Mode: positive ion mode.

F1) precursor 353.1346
110.0596	2	C6H8NO+
124.0757	2	C7H10NO+
152.0708	3	C8H10NO2+
161.0604	2	C10H9O2+
195.1139	2	C10H15N2O2+
245.0941	2
274.1045	2
279.0957	2
285.3398	2
289.0787	3
289.1172	2	C15H17N2O4+
291.0987	2	C14H15N2O5+
291.1343	6	C15H19N2O4+
291.1817	2
293.1123	2	C14H17N2O5+
307.0914	7	C14H15N2O6+
307.1272	3
308.0756	2	C14H14NO7+
308.1176	2
309.1450	3	C15H21N2O5+
317.0777	3
317.1128	7	C16H17N2O5+
335.0865	13
335.1246	21	C16H19N2O6+
335.1617	5
336.0732	2
336.1155	8
353.1353	100	C16H21N2O7+ precursor
Which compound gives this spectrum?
Ion formula probably C16H21N2O7+. (p = 0.85). Retention time: 1.1 min.

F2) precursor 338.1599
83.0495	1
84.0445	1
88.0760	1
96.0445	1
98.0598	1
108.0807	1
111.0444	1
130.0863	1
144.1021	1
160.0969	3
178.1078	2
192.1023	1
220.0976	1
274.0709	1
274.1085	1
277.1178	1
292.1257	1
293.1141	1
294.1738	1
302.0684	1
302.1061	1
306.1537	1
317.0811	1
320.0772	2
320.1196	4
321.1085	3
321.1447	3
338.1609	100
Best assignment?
Ion formula probably C17H24NO6+. A better scan would help confirm this. Retention time: 1.1 min.

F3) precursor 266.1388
111.0556	1
134.0965	1	C9H12N+
162.0910	1	C10H12NO+
163.0864	1
180.1020	2	C10H14NO2+
194.1172	2	C11H16NO2+
202.0858	2	C12H12NO2+
202.1228	1	C13H16NO+
204.1016	1	C12H14NO2+
206.0816	1	C11H12NO3+
206.1168	3	C12H16NO2+
207.0765	2
220.0974	2	C12H14NO3+
220.1335	2	C13H18NO2+
221.0927	1
222.1124	1	C12H16NO3+
230.0826	1
230.1185	1	C14H16NO2+
248.0559	1
248.0883	3
248.1295	3
248.1649	1
249.0887	1
249.1239	1
266.1391	100	C14H20NO4+ precursor
What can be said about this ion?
The ion is C14H20NO4+. (p = 0.99). Retention time: 1.1 min.

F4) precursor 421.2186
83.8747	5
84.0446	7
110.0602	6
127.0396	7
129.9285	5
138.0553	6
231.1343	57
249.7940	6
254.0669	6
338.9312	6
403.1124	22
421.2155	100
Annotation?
By mass alone: 138.0553 C7H8NO2+, 127.0396 C6H7O3+, 110.0602 C6H8NO+, 84.0446 C4H6NO+. Retention time: 1.2 min.

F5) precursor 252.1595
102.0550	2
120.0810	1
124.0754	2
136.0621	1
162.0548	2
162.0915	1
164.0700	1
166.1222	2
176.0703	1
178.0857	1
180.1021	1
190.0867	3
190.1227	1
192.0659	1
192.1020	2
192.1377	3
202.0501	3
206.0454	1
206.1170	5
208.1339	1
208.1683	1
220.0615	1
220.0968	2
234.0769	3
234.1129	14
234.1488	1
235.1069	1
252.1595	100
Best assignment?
Ion formula probably C14H22NO3+. Retention time: 1.2 min.

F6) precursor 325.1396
83.0490	1	C5H7O+
95.0605	1	C5H7N2+
112.0869	4
126.0553	1	C6H8NO2+
154.0860	1	C8H12NO2+
190.0866	1	C11H12NO2+
218.0813	1	C12H12NO3+
220.0964	1	C12H14NO3+
234.0753	1	C12H12NO4+
235.1122	1
246.1136	1	C14H16NO3+
247.1084	1	C13H15N2O3+
261.0846	2
261.1237	2	C14H17N2O3+
262.0705	1	C13H12NO5+
263.1029	2	C13H15N2O4+
263.1427	2
279.0977	5	C13H15N2O5+
279.1344	4	C14H19N2O4+
280.0846	1
280.1197	1
289.0814	2
289.1166	5
307.0913	10
307.1290	21	C15H19N2O5+
307.1635	2
308.1158	6
325.1415	100	C15H21N2O6+ precursor
What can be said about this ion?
Ion C15H21N2O6+, likely [M+H]+ of C15H20N2O6; structure open. (p = 0.72). Retention time: 1.4 min.

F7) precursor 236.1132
88.0758	6
99.0440	2
111.0439	7	C6H7O2+
113.0595	2
117.0546	3
121.0763	2
132.1019	2
141.0544	7	C7H9O3+
146.0809	7
146.0947	2
148.0763	2
159.0654	100	C7H11O4+
162.0916	2
165.0660	6
174.0917	2
174.1270	2
176.0700	2
176.1070	6
183.0658	2
190.0861	8
190.1223	9
192.1012	6
194.0798	2
208.0242	7
218.0451	2
218.0811	13
218.1183	20
218.1543	2
Best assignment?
[M+NH4]+ of C9H14O6, probably triacetin, CC(=O)OCC(COC(C)=O)OC(C)=O. (p = 0.78). Retention time: 1.4 min.
Possible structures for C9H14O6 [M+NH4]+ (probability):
triacetin, CC(=O)OCC(COC(C)=O)OC(C)=O (0.78)
1,1-diacetyloxypropan-2-yl acetate, CC(=O)OC(C)C(OC(C)=O)OC(C)=O (0.04)
other (0.18)

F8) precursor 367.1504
97.0285	2	C5H5O2+
110.0601	2	C6H8NO+
113.0598	2	C6H9O2+
144.0810	9	C10H10N+
156.0806	2	C11H10N+
184.0760	2	C12H10NO+
188.0701	3	C11H10NO2+
202.0859	3	C12H12NO2+
218.0813	3	C12H12NO3+
229.0961	7
230.0814	9	C13H12NO3+
247.1074	7	C13H15N2O3+
293.1123	2	C14H17N2O5+
303.0962	6
304.0833	2
307.0927	3	C14H15N2O6+
307.1259	2
314.1021	2	C17H16NO5+
321.1070	10	C15H17N2O6+
321.1429	3
323.1240	2	C15H19N2O6+
331.0896	4
331.1274	8
332.1171	7
349.1018	17
349.1396	13	C17H21N2O6+
350.1286	8
367.1518	100	C17H23N2O7+ precursor
Identity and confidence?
The ion is C17H23N2O7+. (p = 1.00). Retention time: 1.4 min.

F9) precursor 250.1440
94.0650	1	C6H8N+
98.0600	1	C5H8NO+
113.0598	2	C6H9O2+
118.0500	1	C4H8NO3+
124.0756	2	C7H10NO+
126.0551	2	C6H8NO2+
138.0547	1	C7H8NO2+
140.0709	2	C7H10NO2+
141.0549	2	C7H9O3+
150.0548	1	C8H8NO2+
168.0652	1	C8H10NO3+
176.0707	1	C10H10NO2+
176.1071	2	C11H14NO+
186.0912	1	C12H12NO+
188.1063	1	C12H14NO+
190.1065	1
190.1231	1	C12H16NO+
204.1025	5	C12H14NO2+
204.1383	1	C13H18NO+
206.1178	2	C12H16NO2+
218.1027	2
222.1120	1	C12H16NO3+
232.0600	2
232.0960	8
232.1125	1
232.1348	4
233.0912	1
250.1441	100	C14H20NO3+ precursor
What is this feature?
The ion is C14H20NO3+. (p = 1.00). Retention time: 1.4 min.

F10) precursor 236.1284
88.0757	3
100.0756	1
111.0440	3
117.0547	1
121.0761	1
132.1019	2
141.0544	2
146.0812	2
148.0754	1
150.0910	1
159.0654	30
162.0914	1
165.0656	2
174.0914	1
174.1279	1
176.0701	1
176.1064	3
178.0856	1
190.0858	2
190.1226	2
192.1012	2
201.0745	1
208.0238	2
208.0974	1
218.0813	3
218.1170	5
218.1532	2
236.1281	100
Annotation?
Ion formula probably C13H18NO3+. Retention time: 1.4 min.

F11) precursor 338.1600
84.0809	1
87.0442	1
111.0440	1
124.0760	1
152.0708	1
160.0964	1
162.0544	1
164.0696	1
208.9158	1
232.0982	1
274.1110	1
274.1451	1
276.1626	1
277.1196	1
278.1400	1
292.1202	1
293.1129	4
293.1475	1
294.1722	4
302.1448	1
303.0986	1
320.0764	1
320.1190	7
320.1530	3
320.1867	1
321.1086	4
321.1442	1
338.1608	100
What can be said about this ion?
Ion formula probably C17H24NO6+. A better scan would help confirm this. Retention time: 1.5 min.

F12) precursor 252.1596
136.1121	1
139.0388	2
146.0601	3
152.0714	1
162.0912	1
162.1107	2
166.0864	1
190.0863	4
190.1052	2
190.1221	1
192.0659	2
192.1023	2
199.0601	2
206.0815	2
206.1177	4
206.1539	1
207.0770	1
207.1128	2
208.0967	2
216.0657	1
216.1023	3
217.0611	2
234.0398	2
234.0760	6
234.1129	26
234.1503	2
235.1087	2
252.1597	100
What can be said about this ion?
Ion formula probably C14H22NO3+. Retention time: 1.6 min.

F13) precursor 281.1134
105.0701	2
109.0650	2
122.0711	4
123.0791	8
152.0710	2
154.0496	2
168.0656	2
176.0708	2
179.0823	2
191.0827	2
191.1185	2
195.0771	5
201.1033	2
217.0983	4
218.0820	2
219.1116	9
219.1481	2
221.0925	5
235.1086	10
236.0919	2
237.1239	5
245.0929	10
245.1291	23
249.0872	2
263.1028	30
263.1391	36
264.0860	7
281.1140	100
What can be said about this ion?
Ion formula probably C13H17N2O5+. Another ion of the same compound would help confirm this. Retention time: 1.6 min.

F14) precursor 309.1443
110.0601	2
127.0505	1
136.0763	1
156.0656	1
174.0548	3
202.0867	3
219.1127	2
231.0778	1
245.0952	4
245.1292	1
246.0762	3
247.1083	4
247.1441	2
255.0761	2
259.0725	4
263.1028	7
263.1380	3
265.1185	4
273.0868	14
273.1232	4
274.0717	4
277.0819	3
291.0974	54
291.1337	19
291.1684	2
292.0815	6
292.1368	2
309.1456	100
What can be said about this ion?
The ion is C15H21N2O5+. A better scan would help confirm this. Retention time: 1.6 min.

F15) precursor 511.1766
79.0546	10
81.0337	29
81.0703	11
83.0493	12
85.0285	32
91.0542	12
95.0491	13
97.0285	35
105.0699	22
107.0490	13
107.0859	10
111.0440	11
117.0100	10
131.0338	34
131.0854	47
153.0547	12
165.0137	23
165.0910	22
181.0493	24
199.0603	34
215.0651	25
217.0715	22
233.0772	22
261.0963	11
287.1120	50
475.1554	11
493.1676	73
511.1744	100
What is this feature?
Precursor loses 2 H2O to 475.1554. By mass alone: 153.0547 C8H9O3+, 131.0854 C10H11+, 111.0440 C6H7O2+, 107.0859 C8H11+, 107.0490 C7H7O+, 105.0699 C8H9+, 97.0285 C5H5O2+, 95.0491 C6H7O+, 91.0542 C7H7+, 85.0285 C4H5O2+, 83.0493 C5H7O+, 81.0703 C6H9+, 81.0337 C5H5O+, 79.0546 C6H7+. Retention time: 1.7 min.

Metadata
Source given for the study: environmental samples
Mass spectrometer: Q Exactive
Material: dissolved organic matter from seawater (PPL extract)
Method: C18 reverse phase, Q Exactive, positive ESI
Extract: solid phase extraction (PPL), methanol
Title: Lab ETNP 2017 and 2018
Repository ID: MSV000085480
